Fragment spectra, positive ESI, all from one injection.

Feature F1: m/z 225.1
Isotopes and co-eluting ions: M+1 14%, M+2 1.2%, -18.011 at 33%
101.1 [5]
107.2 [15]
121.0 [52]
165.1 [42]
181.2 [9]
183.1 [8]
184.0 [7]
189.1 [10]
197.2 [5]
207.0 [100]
Best ion formula, uncertain: C13H21O3+. This spectrum alone may not be enough to confirm it. Eluted at 20.2 min. Collision energy 35.

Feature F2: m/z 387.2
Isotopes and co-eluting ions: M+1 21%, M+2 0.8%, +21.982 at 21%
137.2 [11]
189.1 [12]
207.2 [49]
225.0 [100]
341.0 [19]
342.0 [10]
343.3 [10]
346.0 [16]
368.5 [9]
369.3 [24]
Best ion formula, uncertain: C19H31O8+. This spectrum alone may not be enough to confirm it. Eluted at 20.3 min. Collision energy 35.

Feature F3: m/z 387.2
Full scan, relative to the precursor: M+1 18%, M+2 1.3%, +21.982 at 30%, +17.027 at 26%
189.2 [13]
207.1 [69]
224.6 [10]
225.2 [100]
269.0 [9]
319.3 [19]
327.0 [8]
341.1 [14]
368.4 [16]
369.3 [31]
Best ion formula, uncertain: C19H31O8+. This spectrum alone may not be enough to confirm it. Eluted at 20.7 min. Collision energy 35.

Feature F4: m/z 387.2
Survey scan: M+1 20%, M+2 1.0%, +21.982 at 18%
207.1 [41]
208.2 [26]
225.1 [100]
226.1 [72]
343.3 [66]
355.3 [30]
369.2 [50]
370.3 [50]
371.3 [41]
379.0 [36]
Best ion formula, uncertain: C19H31O8+. This spectrum alone may not be enough to confirm it. Eluted at 20.2 min. Collision energy 35.

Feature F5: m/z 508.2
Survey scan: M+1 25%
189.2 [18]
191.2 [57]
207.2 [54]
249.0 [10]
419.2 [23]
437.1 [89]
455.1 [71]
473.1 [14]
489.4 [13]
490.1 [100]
Best ion formula, uncertain: C22H38NO12+. This spectrum alone may not be enough to confirm it. Eluted at 20.6 min. Collision energy 35.

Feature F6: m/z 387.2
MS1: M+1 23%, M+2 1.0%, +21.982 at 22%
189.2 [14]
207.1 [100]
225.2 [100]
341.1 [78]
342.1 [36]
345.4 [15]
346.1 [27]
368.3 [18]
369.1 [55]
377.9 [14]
Best ion formula, uncertain: C19H31O8+. This spectrum alone may not be enough to confirm it. Eluted at 20.3 min. Collision energy 35.

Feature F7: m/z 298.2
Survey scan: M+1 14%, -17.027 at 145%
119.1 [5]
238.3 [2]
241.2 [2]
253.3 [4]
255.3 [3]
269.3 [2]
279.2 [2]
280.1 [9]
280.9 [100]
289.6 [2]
Best ion formula, uncertain: C12H28NO7+. This spectrum alone may not be enough to confirm it. Eluted at 20.7 min. Collision energy 35.

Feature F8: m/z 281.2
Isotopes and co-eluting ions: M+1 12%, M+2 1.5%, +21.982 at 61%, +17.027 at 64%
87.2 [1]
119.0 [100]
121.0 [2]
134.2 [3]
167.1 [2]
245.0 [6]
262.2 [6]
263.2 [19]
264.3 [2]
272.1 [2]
Best ion formula, uncertain: C12H25O7+. This spectrum alone may not be enough to confirm it. Eluted at 20.8 min. Collision energy 35.

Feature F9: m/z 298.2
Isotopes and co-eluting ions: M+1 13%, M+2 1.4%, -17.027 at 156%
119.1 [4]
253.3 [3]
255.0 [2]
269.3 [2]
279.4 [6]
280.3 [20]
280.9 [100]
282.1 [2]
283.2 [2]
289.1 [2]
Best ion formula, uncertain: C12H28NO7+. This spectrum alone may not be enough to confirm it. Eluted at 20.8 min. Collision energy 35.

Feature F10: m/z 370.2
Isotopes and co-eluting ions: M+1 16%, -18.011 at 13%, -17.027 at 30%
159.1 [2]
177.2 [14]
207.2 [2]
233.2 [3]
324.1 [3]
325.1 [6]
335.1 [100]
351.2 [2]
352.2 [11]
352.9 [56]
Best ion formula, uncertain: C14H28NO10+. This spectrum alone may not be enough to confirm it. Eluted at 20.6 min. Collision energy 35.

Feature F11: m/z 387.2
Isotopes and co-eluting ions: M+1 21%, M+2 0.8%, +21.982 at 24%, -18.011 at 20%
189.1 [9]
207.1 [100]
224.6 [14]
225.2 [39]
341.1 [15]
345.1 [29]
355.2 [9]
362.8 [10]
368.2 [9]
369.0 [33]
Best ion formula, uncertain: C19H31O8+. This spectrum alone may not be enough to confirm it. Eluted at 20.4 min. Collision energy 35.

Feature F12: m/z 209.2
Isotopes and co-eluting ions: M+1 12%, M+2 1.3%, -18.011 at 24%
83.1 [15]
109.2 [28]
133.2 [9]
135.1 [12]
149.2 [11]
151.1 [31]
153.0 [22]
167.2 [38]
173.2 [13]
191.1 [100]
Best ion formula, uncertain: C13H21O2+. This spectrum alone may not be enough to confirm it. Eluted at 20.5 min. Collision energy 35.

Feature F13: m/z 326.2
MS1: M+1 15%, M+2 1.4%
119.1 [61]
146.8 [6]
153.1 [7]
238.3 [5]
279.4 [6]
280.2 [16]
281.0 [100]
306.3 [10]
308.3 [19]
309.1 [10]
Best ion formula, uncertain: C14H32NO7+. This spectrum alone may not be enough to confirm it. Eluted at 20.8 min. Collision energy 35.

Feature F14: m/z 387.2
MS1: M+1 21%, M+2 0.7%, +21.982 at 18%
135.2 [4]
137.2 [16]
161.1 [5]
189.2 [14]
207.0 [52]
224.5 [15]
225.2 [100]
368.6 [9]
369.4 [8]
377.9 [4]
Best ion formula, uncertain: C19H31O8+. This spectrum alone may not be enough to confirm it. Eluted at 20.3 min. Collision energy 35.
Chance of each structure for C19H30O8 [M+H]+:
  CC(=O)C=CC12OC1(C)CC(OC1OC(CO)C(O)C(O)C1O)CC2(C)C (0.12)
  CC(=O)C=CC12OC(CC1(C)C)CC2(C)OC1OC(CO)C(O)C(O)C1O (0.03)
  none of these (0.85)

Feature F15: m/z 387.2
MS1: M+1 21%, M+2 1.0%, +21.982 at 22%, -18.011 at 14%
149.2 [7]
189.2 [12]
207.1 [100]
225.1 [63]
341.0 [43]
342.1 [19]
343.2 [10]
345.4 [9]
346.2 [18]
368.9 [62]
Best ion formula, uncertain: C19H31O8+. This spectrum alone may not be enough to confirm it. Eluted at 20.4 min. Collision energy 35.

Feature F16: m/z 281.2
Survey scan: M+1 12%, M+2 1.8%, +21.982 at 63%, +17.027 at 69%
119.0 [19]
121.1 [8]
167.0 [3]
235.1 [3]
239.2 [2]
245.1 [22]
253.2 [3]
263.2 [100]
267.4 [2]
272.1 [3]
Best ion formula, uncertain: C12H25O7+. This spectrum alone may not be enough to confirm it. Eluted at 20.7 min. Collision energy 35.

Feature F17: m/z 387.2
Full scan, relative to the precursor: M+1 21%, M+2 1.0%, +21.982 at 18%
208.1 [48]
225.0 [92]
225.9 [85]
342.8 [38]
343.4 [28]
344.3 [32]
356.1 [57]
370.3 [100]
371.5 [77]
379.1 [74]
Best ion formula, uncertain: C19H31O8+. This spectrum alone may not be enough to confirm it. Eluted at 20.2 min. Collision energy 35.

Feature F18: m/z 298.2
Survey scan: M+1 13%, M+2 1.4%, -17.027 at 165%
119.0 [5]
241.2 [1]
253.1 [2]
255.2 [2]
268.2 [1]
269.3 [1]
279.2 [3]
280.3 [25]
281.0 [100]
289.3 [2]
Best ion formula, uncertain: C12H28NO7+. This spectrum alone may not be enough to confirm it. Eluted at 20.8 min. Collision energy 35.

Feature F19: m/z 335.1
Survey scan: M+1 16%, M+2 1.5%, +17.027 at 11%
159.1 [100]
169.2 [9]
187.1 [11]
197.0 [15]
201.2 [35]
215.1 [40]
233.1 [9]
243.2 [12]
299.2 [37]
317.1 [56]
Best ion formula, uncertain: C14H23O9+. This spectrum alone may not be enough to confirm it. Eluted at 20.6 min. Collision energy 35.

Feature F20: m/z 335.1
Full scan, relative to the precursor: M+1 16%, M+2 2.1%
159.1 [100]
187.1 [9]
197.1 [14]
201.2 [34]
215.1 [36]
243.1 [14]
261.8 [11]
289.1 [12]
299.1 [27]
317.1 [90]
Best ion formula, uncertain: C14H23O9+. This spectrum alone may not be enough to confirm it. Eluted at 20.7 min. Collision energy 35.

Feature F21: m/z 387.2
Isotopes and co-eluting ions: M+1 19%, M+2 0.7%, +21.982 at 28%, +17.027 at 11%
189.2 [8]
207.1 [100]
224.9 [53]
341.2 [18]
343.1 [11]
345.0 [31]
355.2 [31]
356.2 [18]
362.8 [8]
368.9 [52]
Best ion formula, uncertain: C19H31O8+. This spectrum alone may not be enough to confirm it. Eluted at 20.5 min. Collision energy 35.

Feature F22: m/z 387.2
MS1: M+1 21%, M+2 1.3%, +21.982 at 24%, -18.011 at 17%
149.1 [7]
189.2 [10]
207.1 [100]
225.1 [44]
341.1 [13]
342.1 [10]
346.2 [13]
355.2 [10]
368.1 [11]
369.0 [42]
Best ion formula, uncertain: C19H31O8+. This spectrum alone may not be enough to confirm it. Eluted at 20.4 min. Collision energy 35.

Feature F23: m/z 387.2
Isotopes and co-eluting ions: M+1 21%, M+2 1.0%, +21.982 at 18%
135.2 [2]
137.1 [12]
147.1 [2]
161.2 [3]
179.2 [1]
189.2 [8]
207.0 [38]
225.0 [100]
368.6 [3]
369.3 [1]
Best ion formula, uncertain: C19H31O8+. This spectrum alone may not be enough to confirm it. Eluted at 20.2 min. Collision energy 35.

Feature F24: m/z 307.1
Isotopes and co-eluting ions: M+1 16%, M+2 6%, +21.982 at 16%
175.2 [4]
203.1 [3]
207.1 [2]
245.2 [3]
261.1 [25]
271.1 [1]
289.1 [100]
Best ion formula, uncertain: C17H16NaO4+. This spectrum alone may not be enough to confirm it. Eluted at 20.4 min. Collision energy 35.

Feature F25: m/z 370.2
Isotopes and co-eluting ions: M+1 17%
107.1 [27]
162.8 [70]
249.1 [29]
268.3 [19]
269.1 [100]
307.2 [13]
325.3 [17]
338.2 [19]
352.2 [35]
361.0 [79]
Best ion formula, uncertain: C16H36NO8+. This spectrum alone may not be enough to confirm it. Eluted at 20.4 min. Collision energy 35.

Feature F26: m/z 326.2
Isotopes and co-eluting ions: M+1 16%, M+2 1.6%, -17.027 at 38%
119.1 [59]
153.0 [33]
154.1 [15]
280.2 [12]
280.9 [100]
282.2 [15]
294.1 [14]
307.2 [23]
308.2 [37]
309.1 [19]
Best ion formula, uncertain: C14H32NO7+. This spectrum alone may not be enough to confirm it. Eluted at 20.7 min. Collision energy 35.

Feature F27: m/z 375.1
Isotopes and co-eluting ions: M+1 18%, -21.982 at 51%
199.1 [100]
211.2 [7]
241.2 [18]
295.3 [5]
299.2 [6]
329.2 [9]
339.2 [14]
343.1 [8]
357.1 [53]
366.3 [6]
Best ion formula, uncertain: C14H24NaO10+. This spectrum alone may not be enough to confirm it. Eluted at 20.7 min. Collision energy 35.

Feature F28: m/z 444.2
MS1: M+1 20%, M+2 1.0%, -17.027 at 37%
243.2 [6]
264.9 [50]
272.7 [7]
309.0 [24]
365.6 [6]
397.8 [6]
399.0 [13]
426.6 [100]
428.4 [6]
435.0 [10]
Best ion formula, uncertain: C19H34N5O7+. This spectrum alone may not be enough to confirm it. Eluted at 20.7 min. Collision energy 35.

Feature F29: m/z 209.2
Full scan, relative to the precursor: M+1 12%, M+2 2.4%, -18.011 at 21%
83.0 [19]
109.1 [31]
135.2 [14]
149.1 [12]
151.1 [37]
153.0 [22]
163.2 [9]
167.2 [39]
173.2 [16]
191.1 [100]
Best ion formula, uncertain: C13H21O2+. This spectrum alone may not be enough to confirm it. Eluted at 20.5 min. Collision energy 35.

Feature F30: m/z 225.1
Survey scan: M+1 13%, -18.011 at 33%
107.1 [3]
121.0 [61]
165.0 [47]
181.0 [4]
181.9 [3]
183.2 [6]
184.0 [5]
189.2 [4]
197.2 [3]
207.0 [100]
Best ion formula, uncertain: C13H21O3+. This spectrum alone may not be enough to confirm it. Eluted at 20.3 min. Collision energy 35.

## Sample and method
Listed for the study as a whole: Medicago truncatula, blank sample
Acquired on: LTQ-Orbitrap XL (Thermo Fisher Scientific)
Sample metadata: organism: Medicago truncatula; cultivar: Jemalong A17; treatment: 15N-labeled; tissue: shoot
Study: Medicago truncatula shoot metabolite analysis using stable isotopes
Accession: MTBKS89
